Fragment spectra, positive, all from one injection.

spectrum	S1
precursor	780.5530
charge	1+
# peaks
- 86.097,11 "C5H12N+"
- 146.982,20
- 184.073,100 "C5H15NO4P+"
ID: Probably PC 36:5, C44H78NO8P, as [M+H]+. Confidence 0.82. RT = 1473 s

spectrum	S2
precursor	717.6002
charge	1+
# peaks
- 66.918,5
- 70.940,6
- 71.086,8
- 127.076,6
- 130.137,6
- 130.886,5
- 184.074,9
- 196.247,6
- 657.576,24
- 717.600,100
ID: Low-mass fragments fit 127.076 C7H11O2+, 71.086 C5H11+. No confident formula. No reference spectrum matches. RT = 1451 s

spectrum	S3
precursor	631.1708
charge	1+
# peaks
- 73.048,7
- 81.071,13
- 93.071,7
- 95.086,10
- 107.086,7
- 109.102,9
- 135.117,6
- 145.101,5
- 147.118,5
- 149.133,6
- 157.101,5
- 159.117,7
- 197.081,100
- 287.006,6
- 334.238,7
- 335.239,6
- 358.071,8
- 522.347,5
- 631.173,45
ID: Low-mass fragments fit 159.117 C12H15+, 149.133 C11H17+, 147.118 C11H15+, 135.117 C10H15+, 109.102 C8H13+, 107.086 C8H11+, 95.086 C7H11+, 93.071 C7H9+, 81.071 C6H9+. No confident formula. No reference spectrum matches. RT = 1440 s

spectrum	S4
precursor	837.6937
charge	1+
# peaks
- 67.055,24 "C5H7+"
- 69.071,51 "C5H9+"
- 79.055,9 "C6H7+"
- 81.070,44 "C6H9+"
- 83.086,44 "C6H11+"
- 93.070,17 "C7H9+"
- 95.086,55 "C7H11+"
- 97.065,8 "C6H9O+"
- 97.102,20 "C7H13+"
- 107.086,12 "C8H11+"
- 109.102,34 "C8H13+"
- 111.117,8 "C8H15+"
- 121.101,38 "C9H13+"
- 123.117,19 "C9H15+"
- 125.096,10 "C8H13O+"
- 135.117,36 "C10H15+"
- 137.133,11 "C10H17+"
- 149.133,17 "C11H17+"
- 177.924,5
- 184.073,6
- 233.227,10 "C17H29+"
- 547.473,100
- 569.456,54 "C35H62NaO4+"
- 575.506,55 "C37H67O4+"
- 597.488,35 "C37H66NaO4+"
- 663.139,6
- 837.694,63 "C52H94NaO6+ precursor"
ID: Ion formula probably C52H94NaO6+. RT = 1648 s

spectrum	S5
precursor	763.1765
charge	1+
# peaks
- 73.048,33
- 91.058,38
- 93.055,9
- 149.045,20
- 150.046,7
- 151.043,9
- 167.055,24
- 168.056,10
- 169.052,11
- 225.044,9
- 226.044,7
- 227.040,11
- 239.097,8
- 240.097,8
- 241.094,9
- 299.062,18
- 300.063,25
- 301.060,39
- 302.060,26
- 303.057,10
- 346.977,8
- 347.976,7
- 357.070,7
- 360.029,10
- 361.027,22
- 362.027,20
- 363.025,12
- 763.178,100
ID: Low-mass fragments fit 149.045 C5H9O5+, 93.055 C3H9O3+. No confident formula. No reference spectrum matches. RT = 1622 s

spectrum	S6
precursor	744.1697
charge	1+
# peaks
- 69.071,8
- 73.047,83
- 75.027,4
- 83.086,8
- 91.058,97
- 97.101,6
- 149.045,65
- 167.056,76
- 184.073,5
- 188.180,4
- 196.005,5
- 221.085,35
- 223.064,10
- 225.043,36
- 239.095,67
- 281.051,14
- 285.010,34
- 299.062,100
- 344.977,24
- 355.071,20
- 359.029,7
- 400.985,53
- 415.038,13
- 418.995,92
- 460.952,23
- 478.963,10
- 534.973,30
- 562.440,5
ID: Low-mass fragments fit 149.045 C5H9O5+, 97.101 C7H13+, 83.086 C6H11+. No confident formula. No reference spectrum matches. RT = 1573 s

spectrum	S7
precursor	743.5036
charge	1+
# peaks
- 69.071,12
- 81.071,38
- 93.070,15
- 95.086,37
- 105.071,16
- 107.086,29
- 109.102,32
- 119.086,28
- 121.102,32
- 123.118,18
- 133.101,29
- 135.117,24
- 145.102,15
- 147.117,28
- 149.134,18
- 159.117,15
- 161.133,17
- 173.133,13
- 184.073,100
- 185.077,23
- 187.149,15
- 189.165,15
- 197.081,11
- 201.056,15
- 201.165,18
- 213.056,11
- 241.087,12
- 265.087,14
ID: Low-mass fragments fit 173.133 C13H17+, 161.133 C12H17+, 159.117 C12H15+, 145.102 C11H13+, 135.117 C10H15+, 123.118 C9H15+, 121.102 C9H13+, 119.086 C9H11+, 109.102 C8H13+, 107.086 C8H11+, 105.071 C8H9+, 95.086 C7H11+, 93.070 C7H9+, 81.071 C6H9+. No confident formula. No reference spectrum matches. RT = 1450 s

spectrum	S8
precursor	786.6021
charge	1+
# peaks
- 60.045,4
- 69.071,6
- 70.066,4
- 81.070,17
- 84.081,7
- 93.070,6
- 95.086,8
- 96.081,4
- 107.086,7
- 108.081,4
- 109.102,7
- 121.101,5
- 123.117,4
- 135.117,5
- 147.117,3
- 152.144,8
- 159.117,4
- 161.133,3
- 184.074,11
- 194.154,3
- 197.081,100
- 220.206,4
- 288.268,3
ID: Low-mass fragments fit 152.144 C10H18N+, 109.102 C8H13+, 107.086 C8H11+, 95.086 C7H11+, 93.070 C7H9+, 84.081 C5H10N+, 81.070 C6H9+, 69.071 C5H9+. No confident formula. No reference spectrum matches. RT = 1599 s

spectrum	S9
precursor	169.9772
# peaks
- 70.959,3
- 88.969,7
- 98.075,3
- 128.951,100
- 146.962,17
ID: Likely inorganic or metal-containing ion. Confidence 0.80. RT = 1416 s

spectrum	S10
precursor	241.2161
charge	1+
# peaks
- 55.055,20 "C4H7+ (C11H22O2 lost)"
- 57.071,33 "C4H9+ (C11H20O2 lost)"
- 67.055,16 "C5H7+ (C10H22O2 lost)"
- 69.071,100 "C5H9+ (C10H20O2 lost)"
- 71.086,18 "C5H11+ (C10H18O2 lost)"
- 79.055,10 "C6H7+ (C9H22O2 lost)"
- 81.070,35 "C6H9+ (C9H20O2 lost)"
- 83.086,49 "C6H11+ (C9H18O2 lost)"
- 85.102,14 "C6H13+ (C9H16O2 lost)"
- 87.045,30 "C4H7O2+ (C11H22 lost)"
- 93.071,20 "C7H9+ (C8H20O2 lost)"
- 95.086,51 "C7H11+ (C8H18O2 lost)"
- 97.065,24 "C6H9O+ (C9H20O lost)"
- 97.102,55 "C7H13+ (C8H16O2 lost)"
- 107.086,40 "C8H11+ (C7H18O2 lost)"
- 109.102,43 "C8H13+ (C7H16O2 lost)"
- 111.081,19 "C7H11O+ (C8H18O lost)"
- 111.117,38 "C8H15+ (C7H14O2 lost)"
- 121.101,60 "C9H13+ (C6H16O2 lost)"
- 123.117,9 "C9H15+ (C6H14O2 lost)"
- 125.096,16 "C8H13O+ (C7H16O lost)"
- 135.117,73
- 139.112,11 "C9H15O+ (C6H14O lost)"
- 149.133,24
- 153.128,8 "C10H17O+ (C5H12O lost)"
- 191.179,76 "C14H23+ (CH6O2 lost)"
- 209.190,24
- 241.216,8 "C15H29O2+ precursor"
ID: C15H29O2+; most likely C15H28O2 as [M+H]+. No structure assigned. Confidence 0.77. RT = 1478 s

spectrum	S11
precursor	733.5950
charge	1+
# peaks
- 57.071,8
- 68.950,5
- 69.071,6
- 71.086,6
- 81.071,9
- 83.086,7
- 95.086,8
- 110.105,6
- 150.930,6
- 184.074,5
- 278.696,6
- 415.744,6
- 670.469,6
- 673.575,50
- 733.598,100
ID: Low-mass fragments fit 95.086 C7H11+, 81.071 C6H9+, 71.086 C5H11+, 69.071 C5H9+. Ranked ion formulas (unconfirmed): C40H81N2O9+, score 0.08. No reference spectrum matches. RT = 1468 s

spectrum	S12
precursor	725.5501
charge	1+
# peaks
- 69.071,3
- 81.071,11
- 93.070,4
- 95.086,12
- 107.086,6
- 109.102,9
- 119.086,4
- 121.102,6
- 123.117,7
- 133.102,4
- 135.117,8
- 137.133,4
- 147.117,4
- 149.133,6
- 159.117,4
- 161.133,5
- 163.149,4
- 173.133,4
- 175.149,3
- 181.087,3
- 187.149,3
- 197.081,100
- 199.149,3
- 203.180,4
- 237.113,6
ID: Ranked ion formulas (unconfirmed): C49H73O4+, score 0.67. If right, neutral C49H72O4, [M+H]+. If C49H73O4+: peaks explained: 237.113 C13H17O4+, 203.180 C15H23+, 197.081 C10H13O4+, 173.133 C13H17+, 161.133 C12H17+, 149.133 C11H17+, 147.117 C11H15+, 135.117 C10H15+, 123.117 C9H15+, 121.102 C9H13+, 109.102 C8H13+, 107.086 C8H11+, 95.086 C7H11+, 93.070 C7H9+, 81.071 C6H9+. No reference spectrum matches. RT = 1504 s

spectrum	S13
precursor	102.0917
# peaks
- 58.066,13 "C3H8N+ (C2H4O lost)"
- 59.074,21
- 75.911,3
- 102.092,100 "C5H12NO+ precursor"
ID: Ion formula probably C5H12NO+. Confidence 0.68. RT = 1478 s

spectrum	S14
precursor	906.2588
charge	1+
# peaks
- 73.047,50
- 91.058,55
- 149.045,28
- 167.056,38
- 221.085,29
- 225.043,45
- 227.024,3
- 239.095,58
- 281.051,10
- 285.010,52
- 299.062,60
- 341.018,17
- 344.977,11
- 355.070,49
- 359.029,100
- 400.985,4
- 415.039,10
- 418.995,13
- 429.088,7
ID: Likely siloxane background ion. Confidence 0.95. RT = 1615 s

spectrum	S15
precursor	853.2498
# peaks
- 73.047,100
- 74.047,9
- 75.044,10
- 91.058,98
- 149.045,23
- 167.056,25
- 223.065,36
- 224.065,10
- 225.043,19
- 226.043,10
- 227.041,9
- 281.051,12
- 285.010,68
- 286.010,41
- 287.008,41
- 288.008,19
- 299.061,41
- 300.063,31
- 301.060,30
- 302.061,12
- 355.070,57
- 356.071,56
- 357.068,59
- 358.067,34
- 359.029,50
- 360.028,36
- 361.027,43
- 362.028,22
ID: Low-mass fragments fit 149.045 C5H9O5+, 75.044 C3H7O2+. No confident formula. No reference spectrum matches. RT = 1465 s

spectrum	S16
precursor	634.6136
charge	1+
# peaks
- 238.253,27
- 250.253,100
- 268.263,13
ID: Composition C41H80NO3+; not identified further. RT = 1413 s

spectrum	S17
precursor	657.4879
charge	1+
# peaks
- 69.071,5 "C5H9+"
- 81.070,8 "C6H9+"
- 95.086,11 "C7H11+"
- 105.070,4
- 107.086,7 "C8H11+"
- 109.102,10 "C8H13+"
- 119.086,5 "C9H11+"
- 121.101,8 "C9H13+"
- 123.117,6 "C9H15+"
- 133.102,5 "C10H13+"
- 135.117,6 "C10H15+"
- 137.133,3
- 145.102,3
- 147.117,3
- 149.133,4 "C11H17+"
- 159.117,4
- 161.133,5 "C12H17+"
- 163.148,4 "C12H19+"
- 173.132,6 "C13H17+"
- 175.148,4
- 177.164,3
- 181.087,4 "C10H13O3+"
- 187.149,5 "C14H19+"
- 197.081,100 "C10H13O4+"
- 201.164,5 "C15H21+"
- 215.179,3
ID: Ion formula probably C44H65O4+. Confidence 0.53. RT = 1442 s

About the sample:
Source: Caenorhabditis elegans
Mass spectrometer: Q Exactive HF
Preparation in this study: Methanol extraction of lyophilized worm pellets or spent medium; Vanquish UHPLC, Hypersil GOLD C18, water-acetonitrile with 0.1% formic acid; Q Exactive HF, positive mode, MS2 acquisition.
This injection: genotype: glo-1 null mutant; method: MS2 acquisition: top5; material: spent medium (exo-metabolome)
Data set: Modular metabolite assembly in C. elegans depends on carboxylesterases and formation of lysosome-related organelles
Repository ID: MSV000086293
